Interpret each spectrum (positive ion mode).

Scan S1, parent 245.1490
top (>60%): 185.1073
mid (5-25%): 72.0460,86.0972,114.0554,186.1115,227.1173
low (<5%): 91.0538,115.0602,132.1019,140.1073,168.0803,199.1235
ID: Composition C11H21N2O4+; not identified further. This scan alone may not settle the call. Much of the strong signal is not assigned to this ion. RT 3.0 min.

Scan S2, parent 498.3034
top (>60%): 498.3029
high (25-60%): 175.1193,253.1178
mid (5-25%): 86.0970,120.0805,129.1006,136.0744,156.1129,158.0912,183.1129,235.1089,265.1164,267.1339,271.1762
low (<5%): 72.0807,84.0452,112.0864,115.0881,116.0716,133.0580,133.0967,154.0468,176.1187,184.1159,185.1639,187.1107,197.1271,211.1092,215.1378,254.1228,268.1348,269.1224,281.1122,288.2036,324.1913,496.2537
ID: Low-mass fragments fit 156.1129 C7H14N3O+, 120.0805 C8H10N+, 86.0970 C5H12N+, 84.0452 C4H6NO+, 72.0807 C4H10N+. Often a marker: 120.0805 (phenylalanine immonium), 86.0970 (leucine or isoleucine immonium); isomers are possible. No formula scored well. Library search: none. RT 3.0 min.

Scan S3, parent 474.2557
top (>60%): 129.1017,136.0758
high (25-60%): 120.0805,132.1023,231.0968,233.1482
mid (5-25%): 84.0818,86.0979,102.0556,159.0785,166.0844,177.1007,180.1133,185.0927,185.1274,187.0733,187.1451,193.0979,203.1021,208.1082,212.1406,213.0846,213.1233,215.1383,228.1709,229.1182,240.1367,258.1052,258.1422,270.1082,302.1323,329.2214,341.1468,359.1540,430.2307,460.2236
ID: Ion C20H36N5O8+, likely [M+H]+ of C20H35N5O8; structure open. This scan alone may not settle the call. RT 3.0 min.
Annotated peaks: 84.0818 = C5H10N+; 102.0556 = C4H8NO2+; 120.0805 = C8H10N+; 132.1023 = C6H14NO2+; 136.0758 = C8H10NO+; 180.1133 = C9H14N3O+; 185.0927 = C8H13N2O3+; 187.1451 = C9H19N2O2+; 193.0979 = C10H13N2O2+; 208.1082 = C10H14N3O2+; 212.1406 = C10H18N3O2+; 213.1233 = C10H17N2O3+; 228.1709 = C11H22N3O2+; 229.1182 = C10H17N2O4+; 231.0968 = C7H13N5O4+•; 258.1052 = C5H16N5O7+; 258.1422 = C6H20N5O6+; 270.1082 = C11H16N3O5+; 302.1323 = C7H20N5O8+; 341.1468 = C14H21N4O6+; 430.2307 = C18H32N5O7+ (loss of C2H4O)
Structure candidates for C20H35N5O8 [M+H]+, most likely first: 9% CC(C)CC(NC(=O)C(CCC(=O)O)NC(=O)C(CC(N)=O)NC(=O)C(N)C(C)C)C(=O)O (in silico); 3% CCC(C)C(NC(=O)C(CCC(=O)O)NC(=O)C(CC(N)=O)NC(=O)C(N)C(C)C)C(=O)O (in silico); 88% not listed

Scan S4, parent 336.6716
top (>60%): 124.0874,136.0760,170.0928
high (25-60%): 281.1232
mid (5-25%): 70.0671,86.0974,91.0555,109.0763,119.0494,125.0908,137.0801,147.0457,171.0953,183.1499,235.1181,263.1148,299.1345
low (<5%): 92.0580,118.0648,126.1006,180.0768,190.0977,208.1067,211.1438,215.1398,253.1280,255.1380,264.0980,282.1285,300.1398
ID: Low-mass fragments fit 136.0760 C8H10NO+, 124.0874 C6H10N3+, 109.0763 C6H9N2+. Often a marker: 136.0760 (tyrosine immonium); isomers are possible. No formula scored well. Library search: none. RT 2.3 min.

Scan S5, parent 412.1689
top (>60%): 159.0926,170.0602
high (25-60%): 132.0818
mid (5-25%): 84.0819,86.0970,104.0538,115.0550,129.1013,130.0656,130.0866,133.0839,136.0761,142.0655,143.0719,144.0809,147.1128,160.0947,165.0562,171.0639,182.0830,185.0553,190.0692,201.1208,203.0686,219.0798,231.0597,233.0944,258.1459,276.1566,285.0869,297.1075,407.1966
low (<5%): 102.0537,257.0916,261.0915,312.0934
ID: Low-mass fragments fit 159.0926 C10H11N2+, 147.1128 C6H15N2O2+, 144.0809 C10H10N+, 142.0655 C10H8N+, 136.0761 C8H10NO+, 130.0866 C6H12NO2+, 130.0656 C9H8N+, 115.0550 C9H7+, 86.0970 C5H12N+. Often a marker: 159.0926 (tryptophan immonium), 130.0656 (indole methylene); isomers are possible. No formula scored well. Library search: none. RT 2.8 min.

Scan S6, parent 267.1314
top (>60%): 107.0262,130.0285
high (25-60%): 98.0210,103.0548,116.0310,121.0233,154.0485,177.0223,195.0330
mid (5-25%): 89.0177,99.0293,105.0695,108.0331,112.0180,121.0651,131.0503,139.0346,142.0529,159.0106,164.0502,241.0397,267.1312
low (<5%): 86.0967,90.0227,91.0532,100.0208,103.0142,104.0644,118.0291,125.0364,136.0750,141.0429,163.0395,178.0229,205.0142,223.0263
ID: Composition C11H20N2NaO4+; not identified further. Another ion of the same compound would help confirm this. RT 3.0 min.

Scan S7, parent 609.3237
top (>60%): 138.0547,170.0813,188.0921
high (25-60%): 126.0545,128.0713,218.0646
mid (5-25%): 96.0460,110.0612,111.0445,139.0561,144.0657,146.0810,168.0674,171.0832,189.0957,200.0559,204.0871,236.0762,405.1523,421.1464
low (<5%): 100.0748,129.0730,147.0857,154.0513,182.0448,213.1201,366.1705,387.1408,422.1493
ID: Low-mass fragments fit 170.0813 C8H12NO3+, 146.0810 C6H12NO3+, 144.0657 C6H10NO3+, 128.0713 C6H10NO2+, 111.0445 C6H7O2+. No formula scored well. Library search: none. RT 2.8 min.

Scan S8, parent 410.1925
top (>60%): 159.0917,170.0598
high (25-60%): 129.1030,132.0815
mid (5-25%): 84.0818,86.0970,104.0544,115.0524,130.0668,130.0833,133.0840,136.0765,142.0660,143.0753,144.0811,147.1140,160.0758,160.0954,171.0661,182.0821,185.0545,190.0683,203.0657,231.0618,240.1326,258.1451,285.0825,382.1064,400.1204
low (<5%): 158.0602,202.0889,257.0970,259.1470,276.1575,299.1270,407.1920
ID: Low-mass fragments fit 159.0917 C10H11N2+, 144.0811 C10H10N+, 142.0660 C10H8N+, 136.0765 C8H10NO+, 132.0815 C9H10N+, 86.0970 C5H12N+. Often a marker: 159.0917 (tryptophan immonium); isomers are possible. No formula scored well. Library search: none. RT 2.8 min.

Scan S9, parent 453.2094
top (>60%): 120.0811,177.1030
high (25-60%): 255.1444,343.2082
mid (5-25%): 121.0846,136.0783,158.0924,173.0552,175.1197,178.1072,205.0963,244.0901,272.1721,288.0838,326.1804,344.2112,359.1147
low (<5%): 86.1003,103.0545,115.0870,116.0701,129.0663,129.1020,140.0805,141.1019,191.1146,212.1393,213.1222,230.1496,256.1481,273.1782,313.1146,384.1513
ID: Low-mass fragments fit 158.0924 C6H12N3O2+, 120.0811 C8H10N+. Often a marker: 120.0811 (phenylalanine immonium); isomers are possible. Candidate ion formulas, none certain: C19H29N6O7+ 0.16. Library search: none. RT 2.8 min.

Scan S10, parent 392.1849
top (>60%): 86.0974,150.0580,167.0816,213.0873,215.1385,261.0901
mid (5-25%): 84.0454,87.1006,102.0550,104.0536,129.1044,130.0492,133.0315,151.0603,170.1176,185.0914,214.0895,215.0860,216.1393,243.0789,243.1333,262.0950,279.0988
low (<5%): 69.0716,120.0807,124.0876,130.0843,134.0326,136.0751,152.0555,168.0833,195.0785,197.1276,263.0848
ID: Tentatively Ile-Met-Glu, CCC(C)C(N)C(=O)NC(CCSC)C(=O)NC(CCC(=O)O)C(=O)O or a related isomer (C16H29N3O6S, [M+H]+). Class: Polypeptides. RT 2.9 min.
Annotated peaks: 84.0454 = C4H6NO+; 86.0974 = C5H12N+; 102.0550 = C4H8NO2+; 104.0536 = C4H10NS+; 120.0807 = C8H10N+; 133.0315 = C5H9O2S+; 136.0751 = C8H10NO+; 150.0580 = C5H12NO2S+; 167.0816 = C8H11N2O2+; 170.1176 = C9H16NO2+; 213.0873 = C9H13N2O4+; 215.0860 = C9H15N2O2S+; 215.1385 = C10H19N2O3+; 261.0901 = C10H17N2O4S+; 263.0848 = C13H15N2O2S+

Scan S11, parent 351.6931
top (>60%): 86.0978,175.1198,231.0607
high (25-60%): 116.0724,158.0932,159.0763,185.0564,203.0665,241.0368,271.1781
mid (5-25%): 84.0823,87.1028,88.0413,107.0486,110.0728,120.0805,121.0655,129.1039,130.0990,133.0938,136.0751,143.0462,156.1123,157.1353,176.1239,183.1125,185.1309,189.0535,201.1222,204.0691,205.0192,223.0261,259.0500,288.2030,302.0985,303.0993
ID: Low-mass fragments fit 121.0655 C8H9O+, 120.0805 C8H10N+. No formula scored well. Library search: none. RT 2.8 min.

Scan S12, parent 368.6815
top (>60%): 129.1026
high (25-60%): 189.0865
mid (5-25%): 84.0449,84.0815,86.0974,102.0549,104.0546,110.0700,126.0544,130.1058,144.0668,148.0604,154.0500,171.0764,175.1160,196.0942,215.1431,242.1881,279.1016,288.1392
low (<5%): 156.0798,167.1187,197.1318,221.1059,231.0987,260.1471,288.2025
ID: Low-mass fragments fit 154.0500 C7H8NO3+, 102.0549 C4H8NO2+, 84.0815 C5H10N+, 84.0449 C4H6NO+. Often a marker: 84.0815 (lysine or pipecolate immonium); isomers are possible. No formula scored well. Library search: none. RT 2.7 min.

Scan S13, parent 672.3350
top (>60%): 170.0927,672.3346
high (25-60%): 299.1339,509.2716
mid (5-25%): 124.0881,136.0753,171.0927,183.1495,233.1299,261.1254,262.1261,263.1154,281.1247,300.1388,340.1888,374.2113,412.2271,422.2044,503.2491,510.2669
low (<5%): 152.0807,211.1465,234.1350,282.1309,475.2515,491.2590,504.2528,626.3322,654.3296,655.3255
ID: Low-mass fragments fit 171.0927 C11H11N2+, 170.0927 C7H12N3O2+. No formula scored well. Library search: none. RT 2.3 min.

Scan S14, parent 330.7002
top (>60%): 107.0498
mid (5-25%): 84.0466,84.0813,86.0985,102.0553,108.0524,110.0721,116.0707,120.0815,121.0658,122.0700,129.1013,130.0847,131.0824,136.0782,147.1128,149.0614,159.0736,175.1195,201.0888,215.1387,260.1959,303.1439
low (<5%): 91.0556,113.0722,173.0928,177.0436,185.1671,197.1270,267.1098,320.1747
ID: Low-mass fragments fit 120.0815 C8H10N+, 116.0707 C5H10NO2+, 107.0498 C7H7O+, 102.0553 C4H8NO2+, 84.0813 C5H10N+. Often a marker: 84.0813 (lysine or pipecolate immonium); isomers are possible. No formula scored well. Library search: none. RT 2.9 min.

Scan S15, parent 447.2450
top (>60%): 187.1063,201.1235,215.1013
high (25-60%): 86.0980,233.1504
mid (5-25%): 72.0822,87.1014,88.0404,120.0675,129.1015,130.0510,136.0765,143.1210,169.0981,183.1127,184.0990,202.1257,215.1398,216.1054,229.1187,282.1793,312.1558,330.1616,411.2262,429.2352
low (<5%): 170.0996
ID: Best ion formula, uncertain: C19H35N4O8+. The call may need more than this one scan. RT 2.6 min.

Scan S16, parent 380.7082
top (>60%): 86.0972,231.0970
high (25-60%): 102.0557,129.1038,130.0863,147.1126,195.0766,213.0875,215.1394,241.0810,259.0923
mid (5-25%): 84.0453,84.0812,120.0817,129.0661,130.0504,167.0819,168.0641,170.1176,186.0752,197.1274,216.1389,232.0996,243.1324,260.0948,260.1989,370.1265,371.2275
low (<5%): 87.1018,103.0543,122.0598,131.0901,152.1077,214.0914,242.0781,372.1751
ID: Low-mass fragments fit 167.0819 C8H11N2O2+, 147.1126 C6H15N2O2+, 130.0863 C6H12NO2+, 130.0504 C5H8NO3+, 129.0661 C5H9N2O2+, 120.0817 C8H10N+, 102.0557 C4H8NO2+, 86.0972 C5H12N+, 84.0812 C5H10N+. Often a marker: 86.0972 (leucine or isoleucine immonium), 84.0812 (lysine or pipecolate immonium); isomers are possible. No formula scored well. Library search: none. RT 2.5 min.

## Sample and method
Source given for the study: food metagenome
MS platform: maXis
Method: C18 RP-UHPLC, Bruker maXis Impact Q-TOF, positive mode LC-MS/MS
Extract: ethanol
Material: food and beverage
Project: Global Foodomics dataset 3500
Accession: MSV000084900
